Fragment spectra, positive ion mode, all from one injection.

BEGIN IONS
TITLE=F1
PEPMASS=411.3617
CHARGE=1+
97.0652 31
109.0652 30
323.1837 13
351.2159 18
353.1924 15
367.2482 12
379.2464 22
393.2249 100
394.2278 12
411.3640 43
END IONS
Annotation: Ion formula probably C29H47O+. The spectrum may be mixed. RT = 6.0 min Collision energy 40.

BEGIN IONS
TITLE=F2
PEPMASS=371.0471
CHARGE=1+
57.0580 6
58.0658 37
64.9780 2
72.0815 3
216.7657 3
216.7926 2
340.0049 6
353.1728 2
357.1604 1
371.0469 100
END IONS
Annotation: Precursor loses CH5N to 340.0049. Small ions: 72.0815 C4H10N+, 58.0658 C3H8N+. RT = 6.0 min Collision energy 40.

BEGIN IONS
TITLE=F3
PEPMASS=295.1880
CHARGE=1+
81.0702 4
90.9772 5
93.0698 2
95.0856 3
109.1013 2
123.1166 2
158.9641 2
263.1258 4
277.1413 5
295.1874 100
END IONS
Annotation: Small ions: 123.1166 C9H15+, 109.1013 C8H13+, 95.0856 C7H11+, 93.0698 C7H9+, 81.0702 C6H9+. The spectrum may be mixed. RT = 6.0 min Collision energy 40.

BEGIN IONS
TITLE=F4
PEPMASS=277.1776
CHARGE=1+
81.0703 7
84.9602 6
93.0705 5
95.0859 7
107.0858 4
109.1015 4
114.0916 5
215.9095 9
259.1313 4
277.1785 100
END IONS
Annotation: Small ions: 114.0916 C6H12NO+, 109.1015 C8H13+, 107.0858 C8H11+, 95.0859 C7H11+, 93.0705 C7H9+, 81.0703 C6H9+. The spectrum may be mixed. RT = 6.0 min Collision energy 40.

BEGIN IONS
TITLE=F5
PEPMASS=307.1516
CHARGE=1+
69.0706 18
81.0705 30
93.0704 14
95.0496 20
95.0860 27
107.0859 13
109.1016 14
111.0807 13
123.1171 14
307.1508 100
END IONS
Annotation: Likely formula C15H24O5 ([M+Na]+, ion C15H24NaO5+). (p = 0.73) The spectrum may be mixed. RT = 6.0 min Collision energy 40.
Chance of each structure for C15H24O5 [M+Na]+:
- Dihydroartemisinin, CC1CCC2C(C)C(O)OC3OC4(C)CCC1C32OO4 (0.08)
- CC1CCC2C(C)C(O)OC3OCC4(C)CC1C32OO4 (0.03)
- something else (0.89)
Annotated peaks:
- m/z 69.0706 C5H9+
- m/z 81.0705 C6H9+
- m/z 93.0704 C7H9+
- m/z 95.0496 C6H7O+
- m/z 95.0860 C7H11+
- m/z 107.0859 C8H11+
- m/z 109.1016 C8H13+
- m/z 111.0807 C7H11O+
- m/z 123.1171 C9H15+
- m/z 307.1508 C15H24NaO5+ (precursor)

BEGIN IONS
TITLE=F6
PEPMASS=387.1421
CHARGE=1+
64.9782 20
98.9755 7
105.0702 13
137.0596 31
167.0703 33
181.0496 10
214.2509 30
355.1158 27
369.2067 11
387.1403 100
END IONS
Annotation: Precursor loses CH4O to 355.1158. Small ions: 105.0702 C8H9+. The spectrum may be mixed. RT = 6.0 min Collision energy 40.

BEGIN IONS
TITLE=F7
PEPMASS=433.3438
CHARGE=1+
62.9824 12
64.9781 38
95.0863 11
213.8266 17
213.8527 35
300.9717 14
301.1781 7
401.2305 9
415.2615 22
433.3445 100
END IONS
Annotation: Small ions: 95.0863 C7H11+. The spectrum may be mixed. RT = 6.0 min Collision energy 40.

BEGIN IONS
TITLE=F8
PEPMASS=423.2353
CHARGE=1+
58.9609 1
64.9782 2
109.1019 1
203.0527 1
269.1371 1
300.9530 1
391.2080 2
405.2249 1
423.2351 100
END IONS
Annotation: Ion formula probably C21H36NaO7+. This ion alone may not settle the call. RT = 6.0 min Collision energy 40.

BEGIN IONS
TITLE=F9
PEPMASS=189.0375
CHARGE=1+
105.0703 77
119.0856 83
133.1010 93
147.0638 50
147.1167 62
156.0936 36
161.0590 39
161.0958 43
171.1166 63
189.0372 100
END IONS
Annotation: No confident match or formula. RT = 6.0 min Collision energy 40.

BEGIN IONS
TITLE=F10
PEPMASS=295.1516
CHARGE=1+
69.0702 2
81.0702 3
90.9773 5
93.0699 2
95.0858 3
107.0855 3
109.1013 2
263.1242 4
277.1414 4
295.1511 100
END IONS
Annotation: The ion is C14H24NaO5+. This ion alone may not settle the call. (p = 0.91) The spectrum may be mixed. RT = 6.0 min Collision energy 40.
Annotated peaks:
- m/z 69.0702 C5H9+
- m/z 81.0702 C6H9+
- m/z 93.0699 C7H9+
- m/z 95.0858 C7H11+
- m/z 107.0855 C8H11+
- m/z 109.1013 C8H13+
- m/z 277.1414 C14H22NaO4+ (loss of H2O)
- m/z 295.1511 C14H24NaO5+ (precursor)

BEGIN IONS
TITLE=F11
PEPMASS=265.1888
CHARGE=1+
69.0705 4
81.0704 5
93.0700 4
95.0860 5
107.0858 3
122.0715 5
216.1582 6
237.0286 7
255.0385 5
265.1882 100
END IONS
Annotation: Small ions: 95.0860 C7H11+, 81.0704 C6H9+, 69.0705 C5H9+. The spectrum may be mixed. RT = 6.0 min Collision energy 40.

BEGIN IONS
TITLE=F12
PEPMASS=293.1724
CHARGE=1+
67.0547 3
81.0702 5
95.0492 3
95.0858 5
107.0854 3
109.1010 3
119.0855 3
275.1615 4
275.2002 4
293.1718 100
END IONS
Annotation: Likely formula C15H26O4 ([M+Na]+, ion C15H26NaO4+). (p = 0.72) The spectrum may be mixed. RT = 6.0 min Collision energy 40.
Annotated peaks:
- m/z 67.0547 C5H7+
- m/z 81.0702 C6H9+
- m/z 95.0492 C6H7O+
- m/z 95.0858 C7H11+
- m/z 107.0854 C8H11+
- m/z 109.1010 C8H13+
- m/z 119.0855 C9H11+
- m/z 275.1615 C15H24NaO3+ (loss of H2O)
- m/z 293.1718 C15H26NaO4+ (precursor)

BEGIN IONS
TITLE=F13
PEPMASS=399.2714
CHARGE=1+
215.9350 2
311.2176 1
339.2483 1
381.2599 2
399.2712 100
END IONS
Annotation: Ion formula probably C20H40NaO6+. This scan alone may not settle the call. RT = 6.0 min Collision energy 40.

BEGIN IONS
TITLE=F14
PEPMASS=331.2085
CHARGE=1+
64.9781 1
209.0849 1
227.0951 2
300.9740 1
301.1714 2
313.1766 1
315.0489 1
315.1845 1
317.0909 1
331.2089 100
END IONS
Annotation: Ion formula probably C13H27N6O4+. This spectrum alone may not be enough to confirm it. The spectrum may be mixed. RT = 6.0 min Collision energy 40.

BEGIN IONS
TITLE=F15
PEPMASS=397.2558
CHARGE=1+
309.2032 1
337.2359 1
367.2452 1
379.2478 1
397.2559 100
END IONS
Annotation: Likely formula C20H38O6 ([M+Na]+, ion C20H38NaO6+). (p = 0.86). RT = 6.0 min Collision energy 40.
Annotated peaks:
- m/z 309.2032 C16H30NaO4+ (loss of C4H8O2)
- m/z 337.2359 C18H34NaO4+ (loss of C2H4O2)
- m/z 367.2452 C19H36NaO5+ (loss of CH2O)
- m/z 379.2478 C20H36NaO5+ (loss of H2O)
- m/z 397.2559 C20H38NaO6+ (precursor)

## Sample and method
Sample origin: Triticum aestivum
MS platform: Thermo Q Exactive HF-X Orbitrap
Sample: strain: Zhengmai 7698; method: positive polarity, C18; extract: 80% methanol; material: grain; chromatography: Reversed phase; Thermo Hypersil GOLD C18 (100 x 2.1mm, 1.9um); sample source: wheat grains
Study: Comparative untargeted metabolomics analysis the wheat grains in cultivars zhengmai 7698 and zhoumai 22
Repository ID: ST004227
